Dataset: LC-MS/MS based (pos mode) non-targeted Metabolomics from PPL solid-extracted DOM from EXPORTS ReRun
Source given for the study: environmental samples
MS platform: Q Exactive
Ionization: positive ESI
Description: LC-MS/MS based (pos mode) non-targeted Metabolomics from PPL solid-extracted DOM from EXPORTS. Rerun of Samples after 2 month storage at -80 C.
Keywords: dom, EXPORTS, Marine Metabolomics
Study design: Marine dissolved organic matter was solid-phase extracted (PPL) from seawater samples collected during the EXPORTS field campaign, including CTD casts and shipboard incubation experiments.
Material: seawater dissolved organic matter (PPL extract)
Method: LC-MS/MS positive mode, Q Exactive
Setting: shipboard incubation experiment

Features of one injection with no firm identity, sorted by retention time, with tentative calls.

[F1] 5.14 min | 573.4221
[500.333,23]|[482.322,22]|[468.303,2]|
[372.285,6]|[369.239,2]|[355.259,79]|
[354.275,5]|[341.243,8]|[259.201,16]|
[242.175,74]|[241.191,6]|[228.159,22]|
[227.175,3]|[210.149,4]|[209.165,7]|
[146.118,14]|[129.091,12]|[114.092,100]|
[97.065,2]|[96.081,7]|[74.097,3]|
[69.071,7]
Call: Ion C29H57N4O7+, likely [M+NH4]+ of C29H53N3O7; structure open.
Chance of each structure for C29H53N3O7 [M+NH4]+: COC(=O)CCCCCNC(=O)CCCCCNC(=O)CCCCCNC(=O)CCCCC(=O)OC(C)(C)C (in silico): 14% | none of these: 86%
Fragment ions: 354.275 C19H36N3O3+ | 259.201 C13H27N2O3+ | 242.175 C13H24NO3+ | 241.191 C13H25N2O2+ | 228.159 C12H22NO3+ | 209.165 C12H21N2O+ | 146.118 C7H16NO2+ | 129.091 C7H13O2+ | 114.092 C6H12NO+ | 96.081 C6H10N+ | 69.071 C5H9+

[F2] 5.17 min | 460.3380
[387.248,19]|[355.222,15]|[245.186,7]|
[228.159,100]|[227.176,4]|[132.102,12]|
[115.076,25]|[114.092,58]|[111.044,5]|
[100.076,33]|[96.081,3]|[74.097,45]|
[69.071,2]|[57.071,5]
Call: Best ion formula, uncertain: C23H46N3O6+.
Fragment ions: 228.159 C12H22NO3+ | 132.102 C6H14NO2+ | 115.076 C6H11O2+ | 114.092 C6H12NO+ | 111.044 C6H7O2+ | 100.076 C5H10NO+ | 74.097 C4H12N+ | 57.071 C4H9+

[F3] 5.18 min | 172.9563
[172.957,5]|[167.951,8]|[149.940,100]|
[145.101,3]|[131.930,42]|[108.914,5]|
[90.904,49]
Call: Reads as inorganic or metal-containing ion.

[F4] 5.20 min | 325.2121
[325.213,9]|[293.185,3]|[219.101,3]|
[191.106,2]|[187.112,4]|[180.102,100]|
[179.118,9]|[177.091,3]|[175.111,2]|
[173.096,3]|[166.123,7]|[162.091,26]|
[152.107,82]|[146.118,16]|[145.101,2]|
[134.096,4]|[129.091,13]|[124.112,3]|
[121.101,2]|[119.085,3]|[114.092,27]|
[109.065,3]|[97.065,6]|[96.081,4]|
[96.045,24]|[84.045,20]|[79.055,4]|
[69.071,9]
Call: Ion C17H29N2O4+, likely [M+H]+ of C17H28N2O4; structure open.
Chance of each structure for C17H28N2O4 [M+H]+: COC(=O)CCCCCNC(=O)CCCCCN1CC=CC1=O (in silico): 11% | none of these: 89%
Fragment ions: 325.213 precursor | 180.102 C10H14NO2+ | 179.118 C10H15N2O+ | 166.123 C10H16NO+ | 162.091 C10H12NO+ | 152.107 C9H14NO+ | 146.118 C7H16NO2+ | 129.091 C7H13O2+ | 114.092 C6H12NO+ | 97.065 C6H9O+ | 96.045 C5H6NO+ | 84.045 C4H6NO+ | 79.055 C6H7+ | 69.071 C5H9+

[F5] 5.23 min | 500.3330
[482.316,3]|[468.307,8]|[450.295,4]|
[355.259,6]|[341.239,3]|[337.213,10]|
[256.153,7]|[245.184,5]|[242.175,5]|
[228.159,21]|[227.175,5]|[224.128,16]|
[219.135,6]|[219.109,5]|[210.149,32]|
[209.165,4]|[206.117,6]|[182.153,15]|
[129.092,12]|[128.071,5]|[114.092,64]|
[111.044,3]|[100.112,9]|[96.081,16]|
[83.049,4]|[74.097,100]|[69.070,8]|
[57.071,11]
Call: Ion C25H46N3O7+, likely [M+H]+ of C25H45N3O7; structure open.
Fragment ions: 468.307 C24H42N3O6+ | 355.259 C19H35N2O4+ | 337.213 C18H29N2O4+ | 242.175 C13H24NO3+ | 228.159 C12H22NO3+ | 224.128 C12H18NO3+ | 219.135 C9H19N2O4+ | 210.149 C12H20NO2+ | 209.165 C12H21N2O+ | 182.153 C11H20NO+ | 129.092 C7H13O2+ | 128.071 C6H10NO2+ | 114.092 C6H12NO+ | 100.112 C6H14N+ | 96.081 C6H10N+ | 74.097 C4H12N+ | 69.070 C5H9+ | 57.071 C4H9+

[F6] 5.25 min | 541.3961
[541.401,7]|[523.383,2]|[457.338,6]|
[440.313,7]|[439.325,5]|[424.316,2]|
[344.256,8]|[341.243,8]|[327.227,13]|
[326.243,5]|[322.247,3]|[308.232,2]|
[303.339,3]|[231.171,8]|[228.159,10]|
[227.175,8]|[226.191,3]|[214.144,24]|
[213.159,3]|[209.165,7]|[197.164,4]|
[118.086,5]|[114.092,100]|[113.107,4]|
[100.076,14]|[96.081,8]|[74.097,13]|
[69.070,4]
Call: Ion C28H53N4O6+, likely [M+H]+ of C28H52N4O6; structure open.
Fragment ions: 541.401 precursor | 440.313 C23H42N3O5+ | 344.256 C17H34N3O4+ | 231.171 C11H23N2O3+ | 228.159 C12H22NO3+ | 227.175 C12H23N2O2+ | 214.144 C11H20NO3+ | 209.165 C12H21N2O+ | 118.086 C5H12NO2+ | 114.092 C6H12NO+ | 100.076 C5H10NO+ | 96.081 C6H10N+ | 74.097 C4H12N+

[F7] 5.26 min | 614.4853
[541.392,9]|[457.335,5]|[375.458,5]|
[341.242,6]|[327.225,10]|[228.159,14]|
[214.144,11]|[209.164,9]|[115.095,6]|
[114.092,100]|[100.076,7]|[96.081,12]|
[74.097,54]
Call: Low-mass fragments fit 114.092 C6H12NO+, 100.076 C5H10NO+, 96.081 C6H10N+, 74.097 C4H12N+. No confident formula. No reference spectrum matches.

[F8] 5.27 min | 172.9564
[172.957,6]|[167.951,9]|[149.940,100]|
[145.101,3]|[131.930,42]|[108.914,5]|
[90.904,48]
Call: Reads as inorganic or metal-containing ion.
